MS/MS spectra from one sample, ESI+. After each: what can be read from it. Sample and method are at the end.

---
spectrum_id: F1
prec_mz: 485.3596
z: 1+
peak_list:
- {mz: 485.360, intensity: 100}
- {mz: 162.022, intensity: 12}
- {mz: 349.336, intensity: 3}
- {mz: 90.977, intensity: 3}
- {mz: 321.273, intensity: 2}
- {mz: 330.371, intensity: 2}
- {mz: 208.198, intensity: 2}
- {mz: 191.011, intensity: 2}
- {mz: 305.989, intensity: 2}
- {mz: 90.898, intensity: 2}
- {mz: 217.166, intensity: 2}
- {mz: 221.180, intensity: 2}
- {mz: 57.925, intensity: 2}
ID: Composition C29H50NaO4+; not identified further. Another ion of the same compound would help confirm this. tR 8.0 min.

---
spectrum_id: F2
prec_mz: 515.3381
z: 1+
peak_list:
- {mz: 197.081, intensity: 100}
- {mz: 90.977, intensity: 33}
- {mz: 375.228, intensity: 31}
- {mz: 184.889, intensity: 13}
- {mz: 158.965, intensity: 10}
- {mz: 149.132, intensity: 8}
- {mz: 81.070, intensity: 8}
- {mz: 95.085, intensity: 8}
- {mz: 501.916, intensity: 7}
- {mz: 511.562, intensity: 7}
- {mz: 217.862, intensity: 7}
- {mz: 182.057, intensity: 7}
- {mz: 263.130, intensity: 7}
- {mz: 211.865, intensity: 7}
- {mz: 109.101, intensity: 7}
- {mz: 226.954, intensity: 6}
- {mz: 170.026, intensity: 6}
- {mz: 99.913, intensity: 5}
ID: Tentative composition C31H47O6+. This scan alone may not settle the call. Estimated probability 0.72. tR 8.2 min.
Assigned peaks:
  81.070 = C6H9+
  95.085 = C7H11+
  109.101 = C8H13+
  149.132 = C11H17+
  197.081 = C10H13O4+

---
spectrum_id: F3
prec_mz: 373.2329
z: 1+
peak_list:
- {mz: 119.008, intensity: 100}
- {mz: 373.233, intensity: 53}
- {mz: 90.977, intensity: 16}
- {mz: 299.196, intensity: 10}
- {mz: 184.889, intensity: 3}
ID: Formula candidates: C18H33N2O6+ (score 0.31, explains 57%); C20H38O2PS+ (score 0.13, explains 74%). tR 8.3 min.
